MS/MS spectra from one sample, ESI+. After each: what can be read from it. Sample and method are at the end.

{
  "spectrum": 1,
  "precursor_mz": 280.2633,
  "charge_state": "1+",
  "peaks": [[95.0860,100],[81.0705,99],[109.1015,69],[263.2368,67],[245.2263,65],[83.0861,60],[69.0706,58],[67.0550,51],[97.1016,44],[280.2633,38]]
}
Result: Tentatively the lipid FA 18:2 amide (C18H33NO, [M+H]+). Elutes at 6.2 min.
Peaks:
280.2633 = C18H34NO+ (precursor)
263.2368 = C18H31O+ loss of NH3
245.2263 = C18H29+ loss of H2O + NH3
109.1015 = C8H13+
97.1016 = C7H13+
95.0860 = C7H11+
83.0861 = C6H11+
81.0705 = C6H9+
69.0706 = C5H9+
67.0550 = C5H7+

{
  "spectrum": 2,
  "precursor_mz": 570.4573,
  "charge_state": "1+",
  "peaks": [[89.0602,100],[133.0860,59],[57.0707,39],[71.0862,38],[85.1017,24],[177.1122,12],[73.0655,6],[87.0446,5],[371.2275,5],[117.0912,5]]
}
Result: [M+NH4]+ of C29H60O9; a weak lead is CCCCCCCCCCCCCOCCOCCOCCOCCOCCOCCOCCOCCO or something close to it. Likely class: Organooxygen compounds. Elutes at 6.0 min.
Peaks:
371.2275 = C16H35O9+
177.1122 = C8H17O4+
133.0860 = C6H13O3+
117.0912 = C6H13O2+
89.0602 = C4H9O2+
87.0446 = C4H7O2+
85.1017 = C6H13+
73.0655 = C4H9O+
71.0862 = C5H11+
57.0707 = C4H9+
Candidates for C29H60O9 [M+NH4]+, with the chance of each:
CCCCCCCCCCCCCOCCOCCOCCOCCOCCOCCOCCOCCO: 0.41
CC(C)CCCCCCCCCCOCCOCCOCCOCCOCCOCCOCCOCCO: 0.10
something else: 0.49

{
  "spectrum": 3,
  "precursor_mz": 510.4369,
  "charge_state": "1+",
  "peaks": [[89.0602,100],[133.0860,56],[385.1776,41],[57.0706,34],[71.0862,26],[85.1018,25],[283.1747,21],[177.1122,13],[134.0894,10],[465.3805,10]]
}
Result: [M+NH4]+ of C27H56O7; a weak lead is CCCCCCCCCCCCCCCOCCOCCOCCOCCOCCOCCO or something close to it. Likely class: Organooxygen compounds. Elutes at 6.1 min.
Peaks:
465.3805 = C25H53O7+ loss of C2H7N
85.1018 = C6H13+
71.0862 = C5H11+
57.0706 = C4H9+
Candidates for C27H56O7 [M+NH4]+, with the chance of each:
CCCCCCCCCCCCCCCOCCOCCOCCOCCOCCOCCO: 0.62
something else: 0.38

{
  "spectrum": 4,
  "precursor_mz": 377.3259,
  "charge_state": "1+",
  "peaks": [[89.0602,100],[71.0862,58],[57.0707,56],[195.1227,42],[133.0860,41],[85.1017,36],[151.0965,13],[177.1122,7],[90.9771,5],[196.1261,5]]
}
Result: [M+H]+ of C21H44O5; a weak lead is 2-[2-[2-(2-tridecoxyethoxy)ethoxy]ethoxy]ethanol, CCCCCCCCCCCCCOCCOCCOCCOCCO or something close to it. Likely class: Organooxygen compounds. Elutes at 6.1 min.
Peaks:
195.1227 = C8H19O5+
151.0965 = C6H15O4+
85.1017 = C6H13+
71.0862 = C5H11+
57.0707 = C4H9+
Candidates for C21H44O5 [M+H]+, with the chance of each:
2-[2-[2-(2-tridecoxyethoxy)ethoxy]ethoxy]ethanol, CCCCCCCCCCCCCOCCOCCOCCOCCO: 0.58
something else: 0.42

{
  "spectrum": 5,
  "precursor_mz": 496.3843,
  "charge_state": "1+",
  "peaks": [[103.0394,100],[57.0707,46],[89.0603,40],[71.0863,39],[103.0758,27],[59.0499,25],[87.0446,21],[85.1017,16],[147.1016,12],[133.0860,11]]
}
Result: [M+NH4]+ of C25H50O8; a weak lead is CCCCCCCCCCCCCOCCOCCOCCOCCOCCOCC(=O)O or something close to it. Likely class: Carboxylic acids and derivatives. Elutes at 6.0 min.
Peaks:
147.1016 = C7H15O3+
133.0860 = C6H13O3+
103.0758 = C5H11O2+
103.0394 = C4H7O3+
89.0603 = C4H9O2+
87.0446 = C4H7O2+
85.1017 = C6H13+
71.0863 = C5H11+
59.0499 = C3H7O+
57.0707 = C4H9+
Candidates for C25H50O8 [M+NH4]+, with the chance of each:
CCCCCCCCCCCCCOCCOCCOCCOCCOCCOCC(=O)O: 0.59
something else: 0.41

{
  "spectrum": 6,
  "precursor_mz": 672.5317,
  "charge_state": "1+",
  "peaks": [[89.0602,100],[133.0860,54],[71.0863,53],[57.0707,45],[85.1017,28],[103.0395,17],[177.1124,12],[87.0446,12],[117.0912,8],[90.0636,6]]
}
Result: By mass alone: 133.0860 C6H13O3+, 117.0912 C6H13O2+, 103.0395 C4H7O3+, 89.0602 C4H9O2+, 87.0446 C4H7O2+, 85.1017 C6H13+. Possible markers: 133.0860 (polyethylene glycol unit), 89.0602 (polyethylene glycol unit). No formula scored well. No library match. Elutes at 6.1 min.

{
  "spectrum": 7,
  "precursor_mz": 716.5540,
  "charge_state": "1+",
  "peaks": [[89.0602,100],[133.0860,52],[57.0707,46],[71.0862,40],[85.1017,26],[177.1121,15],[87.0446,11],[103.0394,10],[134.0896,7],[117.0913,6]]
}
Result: [M+NH4]+ of C36H74O12; a weak lead is CCCCCCCCCCCCCCOCCOCCOCCOCCOCCOCCOCCOCCOCCOCCOCCO or something close to it. Likely class: Organooxygen compounds. Elutes at 6.1 min.
Peaks:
177.1121 = C8H17O4+
133.0860 = C6H13O3+
117.0913 = C6H13O2+
103.0394 = C4H7O3+
89.0602 = C4H9O2+
87.0446 = C4H7O2+
85.1017 = C6H13+
71.0862 = C5H11+
57.0707 = C4H9+
Candidates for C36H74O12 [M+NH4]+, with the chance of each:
CCCCCCCCCCCCCCOCCOCCOCCOCCOCCOCCOCCOCCOCCOCCOCCO: 0.56
something else: 0.44

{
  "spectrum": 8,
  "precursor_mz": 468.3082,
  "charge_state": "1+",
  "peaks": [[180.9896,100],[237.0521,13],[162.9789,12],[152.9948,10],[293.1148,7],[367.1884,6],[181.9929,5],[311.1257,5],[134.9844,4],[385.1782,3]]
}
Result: Likely formula C22H43O7P ([M+NH4]+, ion C22H47NO7P+). Elutes at 6.2 min.
Peaks:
367.1884 = C16H32O7P+
311.1257 = C12H24O7P+
237.0521 = C8H14O6P+
180.9896 = C4H6O6P+
162.9789 = C4H4O5P+
152.9948 = C3H6O5P+
134.9844 = C3H4O4P+

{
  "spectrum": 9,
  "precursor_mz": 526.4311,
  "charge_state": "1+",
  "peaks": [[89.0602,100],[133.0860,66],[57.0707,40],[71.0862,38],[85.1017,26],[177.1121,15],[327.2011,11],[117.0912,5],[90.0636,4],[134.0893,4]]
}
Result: [M+NH4]+ of C27H56O8; a weak lead is CCCCCCCCCCCCCOCCOCCOCCOCCOCCOCCOCCO or something close to it. Likely class: Organooxygen compounds. Elutes at 6.1 min.
Peaks:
327.2011 = C14H31O8+
117.0912 = C6H13O2+
85.1017 = C6H13+
71.0862 = C5H11+
57.0707 = C4H9+
Candidates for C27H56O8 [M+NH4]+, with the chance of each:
CCCCCCCCCCCCCOCCOCCOCCOCCOCCOCCOCCO: 0.69
CC(C)CCCCCCCCCCOCCOCCOCCOCCOCCOCCOCCO: 0.04
something else: 0.27

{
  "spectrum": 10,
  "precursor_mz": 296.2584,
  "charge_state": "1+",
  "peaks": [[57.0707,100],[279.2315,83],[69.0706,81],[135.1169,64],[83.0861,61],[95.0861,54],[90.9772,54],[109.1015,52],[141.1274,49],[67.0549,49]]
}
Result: Likely formula C18H30O2 ([M+NH4]+, ion C18H34NO2+). Elutes at 6.1 min.
Peaks:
279.2315 = C18H31O2+ loss of NH3
141.1274 = C9H17O+
135.1169 = C10H15+
109.1015 = C8H13+
95.0861 = C7H11+
83.0861 = C6H11+
69.0706 = C5H9+
67.0549 = C5H7+
57.0707 = C4H9+

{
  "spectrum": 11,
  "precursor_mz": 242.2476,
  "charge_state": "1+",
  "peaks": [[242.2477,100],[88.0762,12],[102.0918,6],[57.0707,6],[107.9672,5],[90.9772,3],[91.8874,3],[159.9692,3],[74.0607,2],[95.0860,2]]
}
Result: [M+H]+ of C15H31NO; a weak lead is Pentadecanamide, CCCCCCCCCCCCCCC(N)=O or something close to it. Likely class: Fatty Acyls. Elutes at 6.1 min.
Peaks:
242.2477 = C15H32NO+ (precursor)
102.0918 = C5H12NO+
95.0860 = C7H11+
88.0762 = C4H10NO+
74.0607 = C3H8NO+
57.0707 = C4H9+
Candidates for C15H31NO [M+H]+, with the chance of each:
Pentadecanamide, CCCCCCCCCCCCCCC(N)=O: 0.57
something else: 0.43

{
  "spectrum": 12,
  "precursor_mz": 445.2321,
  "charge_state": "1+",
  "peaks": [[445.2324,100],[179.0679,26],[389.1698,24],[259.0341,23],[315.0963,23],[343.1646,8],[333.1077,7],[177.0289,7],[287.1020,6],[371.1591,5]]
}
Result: [M+Na]+ of C20H39O7P; best candidate, uncertain: dibutyl 2-dibutoxyphosphorylbutanedioate, CCCCOC(=O)CC(C(=O)OCCCC)P(=O)(OCCCC)OCCCC. Likely class: Organic phosphonic acids and derivatives. Elutes at 6.2 min.
Peaks:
445.2324 = C20H39NaO7P+ (precursor)
389.1698 = C16H31NaO7P+ loss of C4H8
371.1591 = C16H29NaO6P+ loss of C4H10O
343.1646 = C15H29NaO5P+
333.1077 = C12H23NaO7P+
287.1020 = C11H21NaO5P+
259.0341 = C8H13NaO6P+
179.0679 = C8H12NaO3+
177.0289 = C4H11NaO4P+
Candidates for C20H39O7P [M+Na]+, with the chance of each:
dibutyl 2-dibutoxyphosphorylbutanedioate, CCCCOC(=O)CC(C(=O)OCCCC)P(=O)(OCCCC)OCCCC: 0.52
CC(C)COC(=O)CC(C(=O)OCC(C)C)P(=O)(OCC(C)C)OCC(C)C (in silico): 0.06
something else: 0.42

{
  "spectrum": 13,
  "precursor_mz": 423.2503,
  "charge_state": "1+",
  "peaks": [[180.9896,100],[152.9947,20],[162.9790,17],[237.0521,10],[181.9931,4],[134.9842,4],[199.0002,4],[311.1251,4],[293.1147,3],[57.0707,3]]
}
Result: [M+H]+ of C20H39O7P; best candidate, uncertain: dibutyl 2-dibutoxyphosphorylbutanedioate, CCCCOC(=O)CC(C(=O)OCCCC)P(=O)(OCCCC)OCCCC. Elutes at 6.2 min.
Peaks:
237.0521 = C8H14O6P+
180.9896 = C4H6O6P+
162.9790 = C4H4O5P+
152.9947 = C3H6O5P+
134.9842 = C3H4O4P+
Candidates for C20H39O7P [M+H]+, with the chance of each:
dibutyl 2-dibutoxyphosphorylbutanedioate, CCCCOC(=O)CC(C(=O)OCCCC)P(=O)(OCCCC)OCCCC: 0.63
something else: 0.37

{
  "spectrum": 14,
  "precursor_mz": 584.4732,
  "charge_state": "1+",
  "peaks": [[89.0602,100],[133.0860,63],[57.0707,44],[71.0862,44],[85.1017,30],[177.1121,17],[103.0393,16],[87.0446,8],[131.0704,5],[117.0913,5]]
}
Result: [M+NH4]+ of C30H62O9; a weak lead is CCCCCCCCCCCCCCOCCOCCOCCOCCOCCOCCOCCOCCO or something close to it. Elutes at 6.2 min.
Peaks:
177.1121 = C8H17O4+
133.0860 = C6H13O3+
131.0704 = C6H11O3+
117.0913 = C6H13O2+
103.0393 = C4H7O3+
89.0602 = C4H9O2+
87.0446 = C4H7O2+
85.1017 = C6H13+
71.0862 = C5H11+
57.0707 = C4H9+
Candidates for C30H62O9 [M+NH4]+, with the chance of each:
CCCCCCCCCCCCCCOCCOCCOCCOCCOCCOCCOCCOCCO: 0.50
something else: 0.50

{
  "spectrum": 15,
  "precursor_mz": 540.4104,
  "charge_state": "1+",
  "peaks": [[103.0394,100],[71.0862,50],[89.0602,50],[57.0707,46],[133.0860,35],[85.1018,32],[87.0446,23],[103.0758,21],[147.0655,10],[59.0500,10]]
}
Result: [M+NH4]+ of C27H54O9; a weak lead is CCCCCCCCCCCCCOCCOCCOCCOCCOCCOCCOCC(=O)O or something close to it. Elutes at 6.1 min.
Peaks:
147.0655 = C6H11O4+
133.0860 = C6H13O3+
103.0758 = C5H11O2+
103.0394 = C4H7O3+
89.0602 = C4H9O2+
87.0446 = C4H7O2+
85.1018 = C6H13+
71.0862 = C5H11+
59.0500 = C3H7O+
57.0707 = C4H9+
Candidates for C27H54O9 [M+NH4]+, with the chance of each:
CCCCCCCCCCCCCOCCOCCOCCOCCOCCOCCOCC(=O)O: 0.65
something else: 0.35

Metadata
Organism: Homo sapiens
Acquired on: Q Exactive
Study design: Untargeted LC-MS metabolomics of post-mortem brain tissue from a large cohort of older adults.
This injection: material: brain tissue
Dataset: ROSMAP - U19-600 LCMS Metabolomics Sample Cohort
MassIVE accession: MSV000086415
